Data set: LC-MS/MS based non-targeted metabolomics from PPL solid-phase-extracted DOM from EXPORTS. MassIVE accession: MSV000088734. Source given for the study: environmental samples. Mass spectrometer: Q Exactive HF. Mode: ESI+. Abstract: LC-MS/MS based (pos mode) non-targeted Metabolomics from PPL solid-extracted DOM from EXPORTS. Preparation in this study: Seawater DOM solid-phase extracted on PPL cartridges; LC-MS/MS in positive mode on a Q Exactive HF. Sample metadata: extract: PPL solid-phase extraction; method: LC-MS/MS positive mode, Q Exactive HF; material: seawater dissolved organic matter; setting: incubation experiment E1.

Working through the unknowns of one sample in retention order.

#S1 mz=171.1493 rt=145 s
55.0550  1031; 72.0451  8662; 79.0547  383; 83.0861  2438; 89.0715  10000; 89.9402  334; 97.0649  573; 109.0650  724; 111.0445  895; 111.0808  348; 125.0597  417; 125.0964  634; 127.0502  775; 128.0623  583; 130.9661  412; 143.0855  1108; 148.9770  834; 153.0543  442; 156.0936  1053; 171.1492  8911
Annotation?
Tentatively 3-Cyclohexyl-1,1-dimethylurea, CN(C)C(=O)NC1CCCCC1 (C9H18N2O, [M+H]+).
Chance of each structure for C9H18N2O [M+H]+: 0.63 3-Cyclohexyl-1,1-dimethylurea, CN(C)C(=O)NC1CCCCC1; 0.37 none of these
Peaks: 171.1492 C9H19N2O+ (precursor); 125.0964 C8H13O+ loss of CH6N2; 97.0649 C6H9O+ loss of C3H10N2; 89.0715 C3H9N2O+ loss of C6H10; 83.0861 C6H11+ loss of C3H8N2O; 72.0451 C3H6NO+ loss of C6H13N; 55.0550 C4H7+

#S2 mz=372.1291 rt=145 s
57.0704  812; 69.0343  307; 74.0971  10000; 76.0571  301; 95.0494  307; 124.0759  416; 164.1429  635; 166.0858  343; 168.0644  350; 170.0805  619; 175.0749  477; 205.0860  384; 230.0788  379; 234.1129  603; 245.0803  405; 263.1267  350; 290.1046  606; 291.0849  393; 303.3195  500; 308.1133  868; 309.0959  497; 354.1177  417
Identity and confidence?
C16H22NO9+; most likely C16H21NO9 as [M+H]+. No structure assigned. This scan alone may not settle the call.
Peaks: 308.1133 C15H18NO6+ loss of CH2O2 + H2O; 234.1129 C13H16NO3+; 175.0749 C11H11O2+; 164.1429 C11H18N+; 124.0759 C7H10NO+; 74.0971 C4H12N+; 57.0704 C4H9+

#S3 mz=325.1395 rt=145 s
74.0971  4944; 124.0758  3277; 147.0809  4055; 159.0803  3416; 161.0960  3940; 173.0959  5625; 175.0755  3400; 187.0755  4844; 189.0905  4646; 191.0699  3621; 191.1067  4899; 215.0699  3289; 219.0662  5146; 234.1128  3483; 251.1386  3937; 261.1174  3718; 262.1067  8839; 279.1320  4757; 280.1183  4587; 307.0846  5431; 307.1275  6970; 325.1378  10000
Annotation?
Losses from the precursor: CH3NO to 280.1183, C2H2O3 to 251.1386. By mass alone: 124.0758 C7H10NO+, 74.0971 C4H12N+.

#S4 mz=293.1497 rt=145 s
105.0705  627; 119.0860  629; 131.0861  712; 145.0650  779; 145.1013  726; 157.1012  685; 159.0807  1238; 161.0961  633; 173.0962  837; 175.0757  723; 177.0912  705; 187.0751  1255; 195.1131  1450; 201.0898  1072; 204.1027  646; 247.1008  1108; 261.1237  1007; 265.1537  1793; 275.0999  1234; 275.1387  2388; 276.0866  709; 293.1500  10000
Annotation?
Best ion formula, uncertain: C15H21N2O4+.
Peaks: 293.1500 C15H21N2O4+ (precursor); 261.1237 C14H17N2O3+ loss of CH4O; 204.1027 C12H14NO2+ loss of C3H7NO2; 195.1131 C10H15N2O2+ loss of C5H6O2; 187.0751 C12H11O2+; 177.0912 C11H13O2+; 175.0757 C11H11O2+; 173.0962 C12H13O+; 161.0961 C11H13O+; 159.0807 C11H11O+; 157.1012 C12H13+; 145.1013 C11H13+; 145.0650 C10H9O+; 131.0861 C10H11+; 119.0860 C9H11+; 105.0705 C8H9+

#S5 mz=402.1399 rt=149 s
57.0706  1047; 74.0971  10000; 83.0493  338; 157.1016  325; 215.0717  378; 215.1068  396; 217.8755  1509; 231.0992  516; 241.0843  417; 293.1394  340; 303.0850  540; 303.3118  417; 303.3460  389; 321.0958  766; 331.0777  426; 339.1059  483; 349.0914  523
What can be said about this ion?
Best ion formula, uncertain: C17H24NO10+. This ion alone may not settle the call.
Peaks: 74.0971 C4H12N+; 57.0706 C4H9+

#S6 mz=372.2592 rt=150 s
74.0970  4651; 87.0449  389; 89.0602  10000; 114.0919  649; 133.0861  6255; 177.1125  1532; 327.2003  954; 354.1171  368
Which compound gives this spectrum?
Best ion formula, uncertain: C16H38NO8+.
Peaks: 177.1125 C8H17O4+; 133.0861 C6H13O3+; 89.0602 C4H9O2+

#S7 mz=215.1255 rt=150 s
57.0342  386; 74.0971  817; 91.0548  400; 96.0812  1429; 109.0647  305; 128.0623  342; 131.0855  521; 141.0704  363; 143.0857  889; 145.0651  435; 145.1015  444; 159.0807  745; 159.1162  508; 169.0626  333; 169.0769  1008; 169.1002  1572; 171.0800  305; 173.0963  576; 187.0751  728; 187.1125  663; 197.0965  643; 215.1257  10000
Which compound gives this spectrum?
Composition C9H20NaO4+; not identified further. This ion alone may not settle the call.

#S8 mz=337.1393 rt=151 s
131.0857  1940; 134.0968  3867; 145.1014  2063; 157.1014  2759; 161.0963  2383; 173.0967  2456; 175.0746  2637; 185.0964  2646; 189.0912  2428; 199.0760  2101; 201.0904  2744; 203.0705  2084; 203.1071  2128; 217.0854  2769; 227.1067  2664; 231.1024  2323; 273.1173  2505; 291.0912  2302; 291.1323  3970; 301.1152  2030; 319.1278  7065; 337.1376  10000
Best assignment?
By mass alone: 161.0963 C11H13O+, 157.1014 C12H13+, 145.1014 C11H13+, 134.0968 C9H12N+, 131.0857 C10H11+.

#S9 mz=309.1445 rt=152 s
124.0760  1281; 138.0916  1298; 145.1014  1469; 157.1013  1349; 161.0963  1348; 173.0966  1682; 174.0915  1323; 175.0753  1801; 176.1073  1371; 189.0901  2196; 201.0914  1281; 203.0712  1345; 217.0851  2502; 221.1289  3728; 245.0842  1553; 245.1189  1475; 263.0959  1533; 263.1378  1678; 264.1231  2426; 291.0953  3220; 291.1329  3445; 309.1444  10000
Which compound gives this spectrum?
Best ion formula, uncertain: C15H21N2O5+.
Peaks: 309.1444 C15H21N2O5+ (precursor); 264.1231 C14H18NO4+ loss of CH3NO; 221.1289 C12H17N2O2+ loss of C3H4O3; 203.0712 C12H11O3+; 201.0914 C13H13O2+; 176.1073 C11H14NO+; 175.0753 C11H11O2+; 174.0915 C11H12NO+; 173.0966 C12H13O+; 161.0963 C11H13O+; 157.1013 C12H13+; 145.1014 C11H13+; 138.0916 C8H12NO+; 124.0760 C7H10NO+

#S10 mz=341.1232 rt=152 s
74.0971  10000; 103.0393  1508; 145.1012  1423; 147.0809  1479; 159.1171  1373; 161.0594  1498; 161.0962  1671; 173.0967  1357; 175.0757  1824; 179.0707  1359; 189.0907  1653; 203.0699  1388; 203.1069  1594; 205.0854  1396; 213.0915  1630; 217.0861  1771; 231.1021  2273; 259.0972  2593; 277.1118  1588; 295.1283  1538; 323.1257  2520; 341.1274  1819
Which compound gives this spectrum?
Best ion formula, uncertain: C16H21O8+.
Peaks: 341.1274 C16H21O8+ (precursor); 259.0972 C15H15O4+ loss of CH6O4; 231.1021 C14H15O3+; 217.0861 C13H13O3+; 213.0915 C14H13O2+; 203.1069 C13H15O2+; 203.0699 C12H11O3+; 189.0907 C12H13O2+; 179.0707 C10H11O3+; 175.0757 C11H11O2+; 173.0967 C12H13O+; 161.0962 C11H13O+; 161.0594 C10H9O2+; 159.1171 C12H15+; 147.0809 C10H11O+; 145.1012 C11H13+; 103.0393 C4H7O3+

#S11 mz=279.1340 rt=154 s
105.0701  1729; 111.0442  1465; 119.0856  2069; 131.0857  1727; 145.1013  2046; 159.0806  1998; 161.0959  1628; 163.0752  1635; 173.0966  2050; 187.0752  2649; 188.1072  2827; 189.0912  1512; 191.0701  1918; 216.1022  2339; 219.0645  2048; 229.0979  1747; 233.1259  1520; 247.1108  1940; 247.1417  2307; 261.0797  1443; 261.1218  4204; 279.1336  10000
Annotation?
Best ion formula, uncertain: C14H19N2O4+. This scan alone may not settle the call.
Chance of each structure for C14H18N2O4 [M+H]+: 0.27 Moskene, Cc1c([N+](=O)[O-])cc2c(c1[N+](=O)[O-])C(C)(C)CC2(C)C; 0.73 none of these
Peaks: 279.1336 C14H19N2O4+ (precursor); 229.0979 C13H13N2O2+ loss of CH6O2; 216.1022 C13H14NO2+ loss of CH5NO2; 191.0701 C11H11O3+ loss of C3H8N2O; 189.0912 C12H13O2+ loss of C2H6N2O2; 188.1072 C12H14NO+ loss of C2H5NO3; 187.0752 C12H11O2+ loss of C2H8N2O2; 173.0966 C12H13O+; 163.0752 C10H11O2+; 161.0959 C11H13O+; 159.0806 C11H11O+; 145.1013 C11H13+; 131.0857 C10H11+; 119.0856 C9H11+; 111.0442 C6H7O2+; 105.0701 C8H9+

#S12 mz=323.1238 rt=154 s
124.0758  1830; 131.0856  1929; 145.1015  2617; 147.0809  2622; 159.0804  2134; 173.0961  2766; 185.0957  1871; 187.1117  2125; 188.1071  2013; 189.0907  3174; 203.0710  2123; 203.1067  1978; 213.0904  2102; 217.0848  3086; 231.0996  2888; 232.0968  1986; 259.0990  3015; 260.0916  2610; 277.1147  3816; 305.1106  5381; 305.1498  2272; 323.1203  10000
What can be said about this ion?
By mass alone: 145.1015 C11H13+, 131.0856 C10H11+, 124.0758 C7H10NO+.

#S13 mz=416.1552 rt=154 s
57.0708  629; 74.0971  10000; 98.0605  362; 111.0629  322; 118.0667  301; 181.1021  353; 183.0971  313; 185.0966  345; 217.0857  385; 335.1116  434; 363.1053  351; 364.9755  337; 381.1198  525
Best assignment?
Best ion formula, uncertain: C18H26NO10+. This ion alone may not settle the call.
Peaks: 381.1198 C18H21O9+ loss of H2O + NH3; 57.0708 C4H9+

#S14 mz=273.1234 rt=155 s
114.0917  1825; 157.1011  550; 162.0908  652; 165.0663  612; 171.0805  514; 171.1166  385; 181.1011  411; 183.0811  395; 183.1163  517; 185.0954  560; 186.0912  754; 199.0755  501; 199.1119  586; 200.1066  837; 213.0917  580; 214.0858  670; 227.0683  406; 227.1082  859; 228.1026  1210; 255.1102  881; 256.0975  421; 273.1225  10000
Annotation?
Losses from the precursor: NH3 to 256.0975, CH3NO to 228.1026. By mass alone: 171.0805 C12H11O+, 114.0917 C6H12NO+.

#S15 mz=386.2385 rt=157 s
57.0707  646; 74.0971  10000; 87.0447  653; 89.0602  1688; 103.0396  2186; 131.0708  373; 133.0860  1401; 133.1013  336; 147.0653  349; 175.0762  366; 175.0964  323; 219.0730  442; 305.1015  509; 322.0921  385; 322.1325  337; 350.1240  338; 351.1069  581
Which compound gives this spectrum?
Best ion formula, uncertain: C16H36NO9+.
Peaks: 133.0860 C6H13O3+; 103.0396 C4H7O3+; 89.0602 C4H9O2+; 87.0447 C4H7O2+; 57.0707 C4H9+

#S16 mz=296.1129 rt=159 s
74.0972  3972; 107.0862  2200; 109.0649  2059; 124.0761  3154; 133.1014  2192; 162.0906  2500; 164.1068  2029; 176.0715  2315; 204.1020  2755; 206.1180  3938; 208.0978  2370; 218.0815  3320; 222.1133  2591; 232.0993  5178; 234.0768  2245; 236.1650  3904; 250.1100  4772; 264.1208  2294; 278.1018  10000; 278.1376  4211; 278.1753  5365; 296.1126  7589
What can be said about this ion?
Composition C14H18NO6+; not identified further.
Chance of each structure for C14H17NO6 [M+H]+: 0.14 O=C(O)CCC(C(=O)O)N1C(=O)C2C3CCC(C3)C2C1=O; 0.86 none of these
Peaks: 296.1126 C14H18NO6+ (precursor); 234.0768 C12H12NO4+ loss of C2H6O2; 222.1133 C12H16NO3+ loss of C2H2O3; 218.0815 C12H12NO3+ loss of C2H6O3; 208.0978 C11H14NO3+ loss of C3H4O3; 206.1180 C12H16NO2+ loss of C2H2O4; 204.1020 C12H14NO2+ loss of C2H4O4; 176.0715 C10H10NO2+; 164.1068 C10H14NO+; 133.1014 C10H13+; 124.0761 C7H10NO+; 109.0649 C7H9O+; 107.0862 C8H11+; 74.0972 C4H12N+

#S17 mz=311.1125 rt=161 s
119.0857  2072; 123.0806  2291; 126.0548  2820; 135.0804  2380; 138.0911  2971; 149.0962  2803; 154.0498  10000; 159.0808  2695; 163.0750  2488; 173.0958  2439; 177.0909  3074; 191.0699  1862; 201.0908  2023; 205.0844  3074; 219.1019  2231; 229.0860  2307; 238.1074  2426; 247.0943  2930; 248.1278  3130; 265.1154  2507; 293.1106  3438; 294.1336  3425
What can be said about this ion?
C15H19O7+; most likely C15H18O7 as [M+H]+. No structure assigned.
Peaks: 229.0860 C14H13O3+ loss of CH6O4; 219.1019 C13H15O3+ loss of C2H4O4; 201.0908 C13H13O2+; 177.0909 C11H13O2+; 173.0958 C12H13O+; 163.0750 C10H11O2+; 159.0808 C11H11O+; 149.0962 C10H13O+; 135.0804 C9H11O+; 123.0806 C8H11O+; 119.0857 C9H11+

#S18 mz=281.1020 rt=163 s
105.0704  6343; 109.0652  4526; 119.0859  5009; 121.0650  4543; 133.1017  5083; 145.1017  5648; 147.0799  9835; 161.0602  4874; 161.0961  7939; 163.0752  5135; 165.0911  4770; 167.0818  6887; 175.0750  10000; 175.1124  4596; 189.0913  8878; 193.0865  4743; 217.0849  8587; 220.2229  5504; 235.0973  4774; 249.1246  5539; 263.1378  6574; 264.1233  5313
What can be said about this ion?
C14H17O6+; most likely C14H16O6 as [M+H]+. No structure assigned.
Chance of each structure for C14H16O6 [M+H]+: 0.12 CC12COC(=O)C1(O)C1CC3(CC(=O)O1)C2=CCC3O; 0.05 CC12OC3(C)C4C(=O)OC1C1(C)OC4(C)C3C(=O)OC21; 0.05 CC12OC3(C)C4OC(=O)C1C1(C)OC4(C)C3C(=O)OC21; 0.78 none of these
Peaks: 235.0973 C13H15O4+ loss of CH2O2; 193.0865 C11H13O3+ loss of C3H4O3; 189.0913 C12H13O2+ loss of C2H4O4; 175.1124 C12H15O+; 175.0750 C11H11O2+; 165.0911 C10H13O2+; 163.0752 C10H11O2+; 161.0961 C11H13O+; 161.0602 C10H9O2+; 145.1017 C11H13+; 133.1017 C10H13+; 121.0650 C8H9O+; 119.0859 C9H11+; 109.0652 C7H9O+; 105.0704 C8H9+

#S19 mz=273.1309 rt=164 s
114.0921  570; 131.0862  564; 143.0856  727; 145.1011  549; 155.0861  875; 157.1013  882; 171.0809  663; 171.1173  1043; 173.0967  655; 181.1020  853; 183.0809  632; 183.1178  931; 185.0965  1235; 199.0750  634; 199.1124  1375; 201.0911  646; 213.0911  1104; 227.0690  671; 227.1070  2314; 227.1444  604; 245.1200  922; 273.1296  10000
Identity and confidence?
By mass alone: 171.1173 C13H15+, 157.1013 C12H13+, 155.0861 C12H11+, 143.0856 C11H11+, 131.0862 C10H11+.

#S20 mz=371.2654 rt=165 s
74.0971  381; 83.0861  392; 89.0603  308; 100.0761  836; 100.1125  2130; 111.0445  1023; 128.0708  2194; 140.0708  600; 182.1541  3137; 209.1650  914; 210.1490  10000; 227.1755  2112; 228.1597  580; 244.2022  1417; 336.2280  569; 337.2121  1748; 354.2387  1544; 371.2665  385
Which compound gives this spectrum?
[M+H]+ of C18H34N4O4, probably N'-[6-[(6-amino-6-oxohexanoyl)amino]hexyl]hexanediamide, NC(=O)CCCCC(=O)NCCCCCCNC(=O)CCCCC(N)=O.
Chance of each structure for C18H34N4O4 [M+H]+: 0.76 N'-[6-[(6-amino-6-oxohexanoyl)amino]hexyl]hexanediamide, NC(=O)CCCCC(=O)NCCCCCCNC(=O)CCCCC(N)=O; 0.24 none of these
Peaks: 371.2665 C18H35N4O4+ (precursor); 244.2022 C12H26N3O2+ from *NCCCCCCNC(=O)CCCCC(N)=O; 228.1597 C12H22NO3+; 227.1755 C12H23N2O2+ from *CCCCCCNC(=O)CCCCC(N)=O; 210.1490 C12H20NO2+; 209.1650 C12H21N2O+; 182.1541 C11H20NO+; 140.0708 C7H10NO2+; 128.0708 C6H10NO2+ from *C(=O)CCCCC(N)=O; 111.0445 C6H7O2+; 100.1125 C6H14N+; 100.0761 C5H10NO+ from *CCCCC(N)=O

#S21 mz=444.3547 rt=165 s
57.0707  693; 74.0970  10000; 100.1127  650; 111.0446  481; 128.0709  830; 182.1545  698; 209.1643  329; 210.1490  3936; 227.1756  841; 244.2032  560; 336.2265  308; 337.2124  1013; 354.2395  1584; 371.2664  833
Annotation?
By mass alone: 128.0709 C6H10NO2+, 100.1127 C6H14N+, 74.0970 C4H12N+.

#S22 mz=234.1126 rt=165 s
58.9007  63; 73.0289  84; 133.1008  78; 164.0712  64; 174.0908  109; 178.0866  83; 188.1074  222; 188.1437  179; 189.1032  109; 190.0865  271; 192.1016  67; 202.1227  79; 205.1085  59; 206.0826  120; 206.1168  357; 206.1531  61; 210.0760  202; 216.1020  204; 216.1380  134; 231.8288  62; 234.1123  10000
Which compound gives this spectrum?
Composition C13H16NO3+; not identified further. This scan alone may not settle the call.
